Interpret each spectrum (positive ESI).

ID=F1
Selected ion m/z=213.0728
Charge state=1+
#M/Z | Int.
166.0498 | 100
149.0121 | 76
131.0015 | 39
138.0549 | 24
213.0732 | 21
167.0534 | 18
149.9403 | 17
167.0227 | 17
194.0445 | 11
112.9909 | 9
By mass alone: 138.0549 C7H8NO2+. RT = 156 s

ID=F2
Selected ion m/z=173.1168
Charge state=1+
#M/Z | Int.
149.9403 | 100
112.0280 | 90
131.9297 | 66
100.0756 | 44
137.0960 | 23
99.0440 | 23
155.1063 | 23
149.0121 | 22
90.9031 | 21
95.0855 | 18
Best ion formula, uncertain: C9H17O3+. This spectrum alone may not be enough to confirm it. Much of the strong signal is not assigned to this ion. RT = 160 s

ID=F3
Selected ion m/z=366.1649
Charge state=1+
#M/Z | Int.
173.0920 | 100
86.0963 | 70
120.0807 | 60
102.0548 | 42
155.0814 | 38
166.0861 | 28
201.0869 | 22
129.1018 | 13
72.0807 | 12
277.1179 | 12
Assigned ions: 173.0920 C7H13N2O3+, 86.0963 C5H12N+. [M+H]+ of C17H23N3O6; a weak lead is Glu-Ala-Phe, CC(NC(=O)C(N)CCC(=O)O)C(=O)NC(Cc1ccccc1)C(=O)O or something close to it. RT = 170 s.
Possible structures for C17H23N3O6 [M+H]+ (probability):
- Glu-Ala-Phe, CC(NC(=O)C(N)CCC(=O)O)C(=O)NC(Cc1ccccc1)C(=O)O 0.42
- none of these 0.58

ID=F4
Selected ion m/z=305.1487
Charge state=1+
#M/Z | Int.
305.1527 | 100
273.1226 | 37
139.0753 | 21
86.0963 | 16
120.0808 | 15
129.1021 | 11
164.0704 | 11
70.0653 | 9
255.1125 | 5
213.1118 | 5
Candidate ion formulas, none certain: C16H21N2O4+ (score 0.41, explains 84%). Precursor loses CH4O to 273.1226. By mass alone: 129.1021 C6H13N2O+, 120.0808 C8H10N+, 86.0963 C5H12N+. RT = 171 s

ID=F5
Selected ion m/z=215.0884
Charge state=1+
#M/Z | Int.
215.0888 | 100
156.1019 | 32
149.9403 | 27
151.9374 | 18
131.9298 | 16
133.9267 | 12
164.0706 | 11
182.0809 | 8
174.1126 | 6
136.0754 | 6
By mass alone: 136.0754 C8H10NO+. RT = 171 s

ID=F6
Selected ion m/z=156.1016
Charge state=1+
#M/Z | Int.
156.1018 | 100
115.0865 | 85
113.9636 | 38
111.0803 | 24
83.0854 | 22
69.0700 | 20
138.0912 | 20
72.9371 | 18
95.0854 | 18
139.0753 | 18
Peaks explained: 138.0912 C8H12NO+, 111.0803 C7H11O+, 83.0854 C6H11+, 69.0700 C5H9+. Best ion formula, uncertain: C8H14NO2+. RT = 173 s

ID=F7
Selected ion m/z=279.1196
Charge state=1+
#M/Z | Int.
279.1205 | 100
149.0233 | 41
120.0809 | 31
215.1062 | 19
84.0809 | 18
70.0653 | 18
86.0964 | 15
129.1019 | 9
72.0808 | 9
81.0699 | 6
By mass alone: 86.0964 C5H12N+, 84.0809 C5H10N+, 70.0653 C4H8N+. RT = 176 s

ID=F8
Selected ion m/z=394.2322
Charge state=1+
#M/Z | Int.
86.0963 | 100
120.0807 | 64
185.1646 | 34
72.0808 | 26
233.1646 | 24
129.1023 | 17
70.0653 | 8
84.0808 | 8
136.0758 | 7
Likely formula C20H31N3O5 ([M+H]+, ion C20H32N3O5+). Likely class: Polypeptides. RT = 179 s.
Possible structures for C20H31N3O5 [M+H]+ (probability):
- Ile-Val-Tyr, CCC(C)C(N)C(=O)NC(C(=O)NC(Cc1ccc(O)cc1)C(=O)O)C(C)C 0.06
- Val-Ile-Tyr, CCC(C)C(NC(=O)C(N)C(C)C)C(=O)NC(Cc1ccc(O)cc1)C(=O)O 0.05
- none of these 0.89

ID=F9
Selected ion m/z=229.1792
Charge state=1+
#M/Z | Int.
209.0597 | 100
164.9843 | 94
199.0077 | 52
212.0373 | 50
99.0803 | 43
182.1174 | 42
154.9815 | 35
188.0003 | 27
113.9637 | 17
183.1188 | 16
By mass alone: 99.0803 C6H11O+. RT = 182 s

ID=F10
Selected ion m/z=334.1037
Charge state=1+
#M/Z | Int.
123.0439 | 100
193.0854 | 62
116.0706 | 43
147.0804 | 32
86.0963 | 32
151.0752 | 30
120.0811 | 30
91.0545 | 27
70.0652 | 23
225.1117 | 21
Precursor loses C2H8NO4P to 193.0854. By mass alone: 123.0439 C7H7O2+, 116.0706 C5H10NO2+, 86.0963 C5H12N+. RT = 184 s

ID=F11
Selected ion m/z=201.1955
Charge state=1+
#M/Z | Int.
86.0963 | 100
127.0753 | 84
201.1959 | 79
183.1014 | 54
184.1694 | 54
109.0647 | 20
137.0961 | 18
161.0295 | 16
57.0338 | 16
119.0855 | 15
Likely formula C11H24N2O ([M+H]+, ion C11H25N2O+). RT = 190 s

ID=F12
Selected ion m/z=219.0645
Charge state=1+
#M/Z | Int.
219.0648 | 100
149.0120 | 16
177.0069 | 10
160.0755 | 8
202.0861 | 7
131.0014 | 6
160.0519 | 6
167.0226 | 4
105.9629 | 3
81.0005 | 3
Best ion formula, uncertain: C12H11O4+. This ion alone may not settle the call. RT = 193 s

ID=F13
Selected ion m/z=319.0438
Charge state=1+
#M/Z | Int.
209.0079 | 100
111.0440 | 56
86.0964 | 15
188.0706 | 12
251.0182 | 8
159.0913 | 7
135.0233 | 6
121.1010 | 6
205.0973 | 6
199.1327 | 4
By mass alone: 111.0440 C6H7O2+, 86.0964 C5H12N+. RT = 205 s

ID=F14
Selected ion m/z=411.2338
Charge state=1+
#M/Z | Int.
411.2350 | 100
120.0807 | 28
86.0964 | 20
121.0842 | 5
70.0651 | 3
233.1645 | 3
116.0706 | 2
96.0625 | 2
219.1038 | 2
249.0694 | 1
By mass alone: 120.0807 C8H10N+, 86.0964 C5H12N+, 70.0651 C4H8N+. RT = 209 s

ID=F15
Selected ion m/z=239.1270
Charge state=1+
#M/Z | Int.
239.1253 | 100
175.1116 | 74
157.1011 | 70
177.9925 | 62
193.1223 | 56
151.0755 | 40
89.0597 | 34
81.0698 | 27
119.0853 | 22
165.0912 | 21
Precursor loses CH2O2 to 193.1223, CH2O2 + H2O to 175.1116. By mass alone: 151.0755 C9H11O2+, 89.0597 C4H9O2+, 81.0698 C6H9+. RT = 212 s

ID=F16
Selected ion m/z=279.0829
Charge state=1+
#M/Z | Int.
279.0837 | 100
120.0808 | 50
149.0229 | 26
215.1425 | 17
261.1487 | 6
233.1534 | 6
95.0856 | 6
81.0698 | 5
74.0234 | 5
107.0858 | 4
By mass alone: 95.0856 C7H11+, 81.0698 C6H9+, 74.0234 C2H4NO2+. RT = 216 s

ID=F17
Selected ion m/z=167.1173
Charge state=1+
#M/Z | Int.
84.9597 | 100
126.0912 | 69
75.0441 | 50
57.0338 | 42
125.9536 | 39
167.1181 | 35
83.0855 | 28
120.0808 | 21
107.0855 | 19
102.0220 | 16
Composition C9H15N2O+; not identified further. This scan alone may not settle the call. RT = 217 s

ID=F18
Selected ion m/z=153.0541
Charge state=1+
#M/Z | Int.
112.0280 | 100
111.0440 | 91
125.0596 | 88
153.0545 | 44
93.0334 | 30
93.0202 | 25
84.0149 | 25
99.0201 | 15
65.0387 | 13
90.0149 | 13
Composition C8H9O3+; not identified further. RT = 217 s

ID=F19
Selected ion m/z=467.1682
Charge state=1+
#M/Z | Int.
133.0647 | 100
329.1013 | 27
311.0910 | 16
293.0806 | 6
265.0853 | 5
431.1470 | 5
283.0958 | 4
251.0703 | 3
Candidate ion formulas, none certain: C26H27O8+ (score 0.90, explains 88%). RT = 221 s

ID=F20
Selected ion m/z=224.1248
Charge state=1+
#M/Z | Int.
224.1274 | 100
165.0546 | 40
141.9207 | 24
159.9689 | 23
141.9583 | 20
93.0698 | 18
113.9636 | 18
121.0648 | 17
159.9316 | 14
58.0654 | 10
By mass alone: 58.0654 C3H8N+. RT = 223 s

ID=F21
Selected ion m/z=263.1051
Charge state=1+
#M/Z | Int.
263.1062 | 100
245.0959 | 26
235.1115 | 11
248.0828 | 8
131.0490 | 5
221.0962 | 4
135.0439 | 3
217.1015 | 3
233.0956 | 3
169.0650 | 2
Fragments: 245.0959 C18H13O+, 235.1115 C17H15O+, 131.0490 C9H7O+. Likely formula C18H14O2 ([M+H]+, ion C18H15O2+). RT = 228 s

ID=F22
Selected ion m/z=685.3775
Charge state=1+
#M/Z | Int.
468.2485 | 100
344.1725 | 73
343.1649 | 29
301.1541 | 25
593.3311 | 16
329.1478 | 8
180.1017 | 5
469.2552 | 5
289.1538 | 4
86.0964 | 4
Candidate ion formulas, none certain: C36H53N4O9+ (score 0.09, explains 100%). RT = 232 s

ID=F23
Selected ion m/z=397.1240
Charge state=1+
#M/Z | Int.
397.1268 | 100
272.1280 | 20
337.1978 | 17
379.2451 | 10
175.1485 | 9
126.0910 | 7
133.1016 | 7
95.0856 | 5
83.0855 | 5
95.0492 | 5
Composition C20H22NaO7+; not identified further. This scan alone may not settle the call. RT = 240 s

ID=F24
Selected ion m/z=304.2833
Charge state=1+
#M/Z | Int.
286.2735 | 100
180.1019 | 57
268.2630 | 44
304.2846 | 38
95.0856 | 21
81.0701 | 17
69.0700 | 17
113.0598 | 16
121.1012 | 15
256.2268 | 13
Likely formula C17H37NO3 ([M+H]+, ion C17H38NO3+). RT = 243 s

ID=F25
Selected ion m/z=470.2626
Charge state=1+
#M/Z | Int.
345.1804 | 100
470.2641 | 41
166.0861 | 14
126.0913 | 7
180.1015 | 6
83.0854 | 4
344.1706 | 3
Candidate ion formulas, none certain: C26H36N3O5+ (score 0.70, explains 93%). By mass alone: 126.0913 C7H12NO+. RT = 249 s

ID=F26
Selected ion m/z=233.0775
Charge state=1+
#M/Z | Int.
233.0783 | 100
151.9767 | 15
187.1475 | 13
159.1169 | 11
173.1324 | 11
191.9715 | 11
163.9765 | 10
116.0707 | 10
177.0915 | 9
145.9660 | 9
Best ion formula, uncertain: C11H14NaO4+. This ion alone may not settle the call. RT = 256 s

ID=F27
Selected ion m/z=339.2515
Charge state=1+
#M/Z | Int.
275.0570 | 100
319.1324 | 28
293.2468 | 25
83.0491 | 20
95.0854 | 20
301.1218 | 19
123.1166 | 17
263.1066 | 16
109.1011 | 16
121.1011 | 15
Likely formula C20H34O4 ([M+H]+, ion C20H35O4+). RT = 259 s

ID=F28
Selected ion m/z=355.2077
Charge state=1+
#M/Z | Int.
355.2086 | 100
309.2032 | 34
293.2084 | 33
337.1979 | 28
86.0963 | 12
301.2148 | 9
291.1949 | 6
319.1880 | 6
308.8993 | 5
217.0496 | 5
Precursor loses H2O to 337.1979, 2 H2O to 319.1880, CH2O2 to 309.2032. By mass alone: 86.0963 C5H12N+. RT = 260 s

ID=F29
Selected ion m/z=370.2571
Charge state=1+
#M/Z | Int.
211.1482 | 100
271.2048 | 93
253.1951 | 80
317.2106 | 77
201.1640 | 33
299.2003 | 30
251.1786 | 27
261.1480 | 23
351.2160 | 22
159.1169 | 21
Composition C20H36NO5+; not identified further. RT = 265 s

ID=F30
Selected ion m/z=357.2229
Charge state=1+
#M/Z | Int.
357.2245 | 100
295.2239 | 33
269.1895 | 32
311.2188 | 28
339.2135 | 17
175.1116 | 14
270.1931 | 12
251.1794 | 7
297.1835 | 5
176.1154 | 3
Precursor loses H2O to 339.2135, CH2O2 to 311.2188. RT = 270 s

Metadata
Species: Mandrillus sphinx
Acquired on: Q Exactive
Material: feces
Extract: 50% methanol
Method: LC-MS/MS, Q Exactive, DDA
Title: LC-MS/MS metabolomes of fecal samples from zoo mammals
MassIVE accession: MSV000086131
